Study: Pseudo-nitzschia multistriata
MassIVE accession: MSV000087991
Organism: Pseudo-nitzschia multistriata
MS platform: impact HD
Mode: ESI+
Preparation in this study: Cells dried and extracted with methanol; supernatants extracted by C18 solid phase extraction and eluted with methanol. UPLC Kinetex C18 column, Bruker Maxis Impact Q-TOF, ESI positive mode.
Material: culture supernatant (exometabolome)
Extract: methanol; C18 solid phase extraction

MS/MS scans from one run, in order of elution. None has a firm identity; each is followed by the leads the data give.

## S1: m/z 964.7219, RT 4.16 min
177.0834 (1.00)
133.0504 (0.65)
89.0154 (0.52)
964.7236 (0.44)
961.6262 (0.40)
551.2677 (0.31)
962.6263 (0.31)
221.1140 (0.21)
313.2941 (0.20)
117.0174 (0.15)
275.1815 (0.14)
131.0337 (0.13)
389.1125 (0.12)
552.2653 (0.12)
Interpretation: Fragments with one fitting formula: 131.0337 C5H7O4+. No confident formula. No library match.

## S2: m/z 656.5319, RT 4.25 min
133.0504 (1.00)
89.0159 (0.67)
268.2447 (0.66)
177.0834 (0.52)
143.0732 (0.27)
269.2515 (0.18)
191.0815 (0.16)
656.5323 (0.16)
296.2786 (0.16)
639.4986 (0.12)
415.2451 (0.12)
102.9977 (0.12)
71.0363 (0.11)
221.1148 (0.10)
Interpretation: No confident formula. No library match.

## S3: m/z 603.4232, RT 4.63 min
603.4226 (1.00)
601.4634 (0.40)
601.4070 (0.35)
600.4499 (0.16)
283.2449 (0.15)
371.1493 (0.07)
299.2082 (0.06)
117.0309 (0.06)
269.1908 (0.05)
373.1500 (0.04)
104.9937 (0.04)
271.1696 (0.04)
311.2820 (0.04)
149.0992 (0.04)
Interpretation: No confident formula. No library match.
